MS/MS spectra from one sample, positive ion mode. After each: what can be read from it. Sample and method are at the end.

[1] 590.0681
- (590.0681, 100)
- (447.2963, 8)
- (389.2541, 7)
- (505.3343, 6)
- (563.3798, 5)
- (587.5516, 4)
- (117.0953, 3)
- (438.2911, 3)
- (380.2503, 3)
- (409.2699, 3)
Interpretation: Reads as inorganic or metal-containing ion. A better scan would help confirm this. Retention time: 10.1 min.

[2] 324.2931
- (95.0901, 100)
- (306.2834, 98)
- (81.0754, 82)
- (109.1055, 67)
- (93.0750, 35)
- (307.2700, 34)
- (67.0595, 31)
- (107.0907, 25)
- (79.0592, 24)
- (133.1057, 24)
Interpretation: Ion formula C20H38NO2+; adduct and structure open. A better scan would help confirm this. Much of the strong signal is not assigned to this ion. Retention time: 7.3 min.

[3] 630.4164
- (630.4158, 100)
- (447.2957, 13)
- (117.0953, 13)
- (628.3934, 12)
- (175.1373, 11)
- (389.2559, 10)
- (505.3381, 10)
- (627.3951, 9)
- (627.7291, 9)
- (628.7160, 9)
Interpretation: Reads as siloxane background ion. A better scan would help confirm this. Retention time: 9.0 min.

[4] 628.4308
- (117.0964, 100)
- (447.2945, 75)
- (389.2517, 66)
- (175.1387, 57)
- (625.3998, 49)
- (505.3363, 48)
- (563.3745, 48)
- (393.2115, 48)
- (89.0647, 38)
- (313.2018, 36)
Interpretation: Reads as siloxane background ion. A better scan would help confirm this. Retention time: 9.0 min.

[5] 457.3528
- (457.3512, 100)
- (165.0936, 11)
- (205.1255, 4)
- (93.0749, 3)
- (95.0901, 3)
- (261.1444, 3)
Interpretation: Ion formula probably C26H49O6+. A better scan would help confirm this. Retention time: 8.0 min.

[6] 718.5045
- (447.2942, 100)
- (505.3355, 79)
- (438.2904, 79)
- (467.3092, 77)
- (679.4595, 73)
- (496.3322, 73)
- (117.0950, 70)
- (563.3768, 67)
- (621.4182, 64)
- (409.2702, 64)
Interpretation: Formula candidates: C38H73NO9P+, score 0.27. Retention time: 11.7 min.

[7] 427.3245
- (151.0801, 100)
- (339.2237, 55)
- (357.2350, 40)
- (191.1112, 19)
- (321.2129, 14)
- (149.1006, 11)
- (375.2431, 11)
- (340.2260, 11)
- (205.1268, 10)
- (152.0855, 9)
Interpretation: Ion formula probably C28H43O3+. Much of the strong signal is not assigned to this ion. Retention time: 7.2 min.

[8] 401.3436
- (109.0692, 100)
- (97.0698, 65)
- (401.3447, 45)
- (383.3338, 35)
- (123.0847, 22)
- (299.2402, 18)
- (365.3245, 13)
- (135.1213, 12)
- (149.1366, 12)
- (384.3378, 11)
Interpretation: Likely formula C27H44O2 ([M+H]+, ion C27H45O2+). Much of the strong signal is not assigned to this ion. Retention time: 8.2 min.

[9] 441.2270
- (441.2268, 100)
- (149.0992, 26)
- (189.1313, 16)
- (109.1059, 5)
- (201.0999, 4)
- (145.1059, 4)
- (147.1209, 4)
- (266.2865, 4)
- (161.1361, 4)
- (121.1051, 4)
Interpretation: Ion formula C24H34NaO6+; adduct and structure open. A better scan would help confirm this. Retention time: 6.9 min.

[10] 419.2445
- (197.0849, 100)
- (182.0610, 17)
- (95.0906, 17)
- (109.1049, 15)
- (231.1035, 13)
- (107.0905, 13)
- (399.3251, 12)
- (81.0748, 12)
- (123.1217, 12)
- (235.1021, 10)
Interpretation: Ion formula probably C24H35O6+. A better scan would help confirm this. Much of the strong signal is not assigned to this ion. Retention time: 7.0 min.

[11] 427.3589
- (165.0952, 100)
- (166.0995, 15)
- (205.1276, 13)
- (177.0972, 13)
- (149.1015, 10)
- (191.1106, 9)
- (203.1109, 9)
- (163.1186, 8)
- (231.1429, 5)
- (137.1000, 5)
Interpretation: Ion formula probably C29H47O2+. A better scan would help confirm this. Much of the strong signal is not assigned to this ion. Retention time: 8.3 min.

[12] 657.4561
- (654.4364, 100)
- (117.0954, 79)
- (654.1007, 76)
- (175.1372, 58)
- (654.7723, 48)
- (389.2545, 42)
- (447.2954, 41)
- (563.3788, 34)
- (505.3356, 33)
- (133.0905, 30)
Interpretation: Ion formula probably C34H66NaO10+. This spectrum alone may not be enough to confirm it. Much of the strong signal is not assigned to this ion. Retention time: 9.5 min.

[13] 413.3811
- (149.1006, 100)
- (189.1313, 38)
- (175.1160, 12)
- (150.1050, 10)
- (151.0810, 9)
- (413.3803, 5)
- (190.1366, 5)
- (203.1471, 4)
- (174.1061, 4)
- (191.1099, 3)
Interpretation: Ion formula probably C29H49O+. A better scan would help confirm this. Much of the strong signal is not assigned to this ion. Retention time: 8.0 min.

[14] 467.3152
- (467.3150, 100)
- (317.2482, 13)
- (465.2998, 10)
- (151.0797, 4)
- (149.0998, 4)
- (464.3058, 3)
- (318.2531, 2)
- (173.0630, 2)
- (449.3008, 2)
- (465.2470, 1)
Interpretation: Ion formula probably C28H44NaO4+. A better scan would help confirm this. Retention time: 7.2 min.

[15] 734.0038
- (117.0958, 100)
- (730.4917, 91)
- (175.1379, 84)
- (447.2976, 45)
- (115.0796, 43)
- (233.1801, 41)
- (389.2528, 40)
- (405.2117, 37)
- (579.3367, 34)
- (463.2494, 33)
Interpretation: Not annotated. Retention time: 8.3 min.

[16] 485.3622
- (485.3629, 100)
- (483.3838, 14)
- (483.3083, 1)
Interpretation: Ion formula C29H50NaO4+; adduct and structure open. This ion alone may not settle the call. Retention time: 8.3 min.

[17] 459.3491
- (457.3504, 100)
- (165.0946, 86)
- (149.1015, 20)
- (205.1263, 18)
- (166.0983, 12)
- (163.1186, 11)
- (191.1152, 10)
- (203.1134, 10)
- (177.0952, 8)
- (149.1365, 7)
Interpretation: Ion formula C29H47O4+; adduct and structure open. A better scan would help confirm this. Much of the strong signal is not assigned to this ion. Retention time: 8.1 min.

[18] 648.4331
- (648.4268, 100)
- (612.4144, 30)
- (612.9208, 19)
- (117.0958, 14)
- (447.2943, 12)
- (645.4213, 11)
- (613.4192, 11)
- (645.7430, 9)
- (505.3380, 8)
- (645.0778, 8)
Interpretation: Mass differences fit 2 H2O to 612.4144. Retention time: 8.6 min.

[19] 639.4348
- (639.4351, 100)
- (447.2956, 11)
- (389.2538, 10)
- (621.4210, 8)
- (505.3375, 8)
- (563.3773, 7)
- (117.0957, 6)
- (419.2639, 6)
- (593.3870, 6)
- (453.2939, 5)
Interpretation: Mass differences fit H2O to 621.4210. Formula candidates: C33H59N4O8+, score 0.20. Retention time: 10.1 min.

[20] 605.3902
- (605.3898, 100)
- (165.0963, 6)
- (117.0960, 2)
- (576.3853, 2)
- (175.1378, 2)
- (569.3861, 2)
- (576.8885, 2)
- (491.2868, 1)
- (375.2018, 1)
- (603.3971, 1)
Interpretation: Not annotated. Retention time: 7.8 min.

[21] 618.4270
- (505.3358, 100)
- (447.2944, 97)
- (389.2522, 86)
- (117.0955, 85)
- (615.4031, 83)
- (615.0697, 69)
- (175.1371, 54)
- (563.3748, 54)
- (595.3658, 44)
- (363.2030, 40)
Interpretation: Formula candidates: C32H60NO10+, score 0.08. Retention time: 9.3 min.

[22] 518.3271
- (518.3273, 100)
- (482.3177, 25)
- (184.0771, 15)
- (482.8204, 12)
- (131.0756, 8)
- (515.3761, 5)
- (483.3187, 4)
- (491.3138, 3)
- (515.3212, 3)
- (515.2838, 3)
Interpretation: Ion formula probably C26H49NO7P+. A better scan would help confirm this. Retention time: 7.0 min.

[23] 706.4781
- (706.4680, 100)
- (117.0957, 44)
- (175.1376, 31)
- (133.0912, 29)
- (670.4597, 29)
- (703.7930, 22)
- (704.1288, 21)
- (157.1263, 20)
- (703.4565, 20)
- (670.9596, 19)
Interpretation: Mass differences fit 2 H2O to 670.4597. Retention time: 9.0 min.

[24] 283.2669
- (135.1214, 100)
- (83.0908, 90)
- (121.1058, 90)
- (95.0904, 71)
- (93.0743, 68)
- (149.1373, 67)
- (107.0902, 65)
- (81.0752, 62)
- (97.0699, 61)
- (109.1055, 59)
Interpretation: Ion formula probably C18H35O2+. A better scan would help confirm this. Much of the strong signal is not assigned to this ion. Retention time: 7.2 min.

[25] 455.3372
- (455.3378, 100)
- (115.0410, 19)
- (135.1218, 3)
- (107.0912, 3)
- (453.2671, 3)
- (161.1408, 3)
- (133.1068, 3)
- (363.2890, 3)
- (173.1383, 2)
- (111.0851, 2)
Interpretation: Ion formula probably C24H48NaO6+. A better scan would help confirm this. Retention time: 7.3 min.

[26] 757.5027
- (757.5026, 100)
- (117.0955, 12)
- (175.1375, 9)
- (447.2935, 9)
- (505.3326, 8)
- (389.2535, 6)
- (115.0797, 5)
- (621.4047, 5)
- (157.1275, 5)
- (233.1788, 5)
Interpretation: Unknown. Retention time: 9.0 min.

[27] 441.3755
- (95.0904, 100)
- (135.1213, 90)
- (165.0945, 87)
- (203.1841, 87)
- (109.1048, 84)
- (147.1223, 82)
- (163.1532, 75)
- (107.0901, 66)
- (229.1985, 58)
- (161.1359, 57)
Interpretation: Ion formula C30H49O2+; adduct and structure open. A better scan would help confirm this. Much of the strong signal is not assigned to this ion. Retention time: 7.6 min.

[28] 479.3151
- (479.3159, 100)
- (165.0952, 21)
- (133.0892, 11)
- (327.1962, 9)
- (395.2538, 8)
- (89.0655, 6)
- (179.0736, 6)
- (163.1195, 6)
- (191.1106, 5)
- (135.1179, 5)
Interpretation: Ion formula probably C29H44NaO4+. A better scan would help confirm this. Retention time: 7.6 min.

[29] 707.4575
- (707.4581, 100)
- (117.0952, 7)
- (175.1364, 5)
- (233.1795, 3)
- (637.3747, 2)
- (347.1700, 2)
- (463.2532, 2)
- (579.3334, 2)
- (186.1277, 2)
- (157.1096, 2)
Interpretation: Ion formula probably C34H68NaO13+. A better scan would help confirm this. Retention time: 8.1 min.

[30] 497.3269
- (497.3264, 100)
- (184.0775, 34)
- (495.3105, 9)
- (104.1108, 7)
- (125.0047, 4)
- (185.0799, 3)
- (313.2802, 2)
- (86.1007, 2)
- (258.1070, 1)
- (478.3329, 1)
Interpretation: Ion formula probably C29H46NaO5+. A better scan would help confirm this. Retention time: 6.9 min.

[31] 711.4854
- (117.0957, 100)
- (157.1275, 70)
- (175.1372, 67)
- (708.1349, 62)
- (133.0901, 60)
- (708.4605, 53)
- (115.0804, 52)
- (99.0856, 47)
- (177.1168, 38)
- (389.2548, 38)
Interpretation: No confident match or formula. Retention time: 9.2 min.

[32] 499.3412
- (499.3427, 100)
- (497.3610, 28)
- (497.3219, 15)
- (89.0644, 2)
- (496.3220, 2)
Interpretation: Ion formula probably C29H48NaO5+. A better scan would help confirm this. Retention time: 8.1 min.

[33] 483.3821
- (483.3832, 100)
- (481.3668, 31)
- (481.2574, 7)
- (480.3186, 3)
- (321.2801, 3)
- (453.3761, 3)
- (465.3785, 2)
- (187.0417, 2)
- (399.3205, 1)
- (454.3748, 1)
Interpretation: Ion formula probably C30H52NaO3+. A better scan would help confirm this. Retention time: 8.1 min.

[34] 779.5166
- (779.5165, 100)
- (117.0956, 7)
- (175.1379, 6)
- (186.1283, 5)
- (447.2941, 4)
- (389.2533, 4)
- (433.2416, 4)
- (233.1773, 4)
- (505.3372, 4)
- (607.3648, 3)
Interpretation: Unassigned. Retention time: 8.9 min.

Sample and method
Source: Mus musculus
MS platform: impact
Sample metadata: latitude and longitude as deposited: 32.84 N, 117.26 W; health: healthy; infection phase: post; extract: 50% methanol; material: feces; method: LC-MS C18 positive ESI, maXis Impact; time: day 21 post-infection; treatment: uninfected control
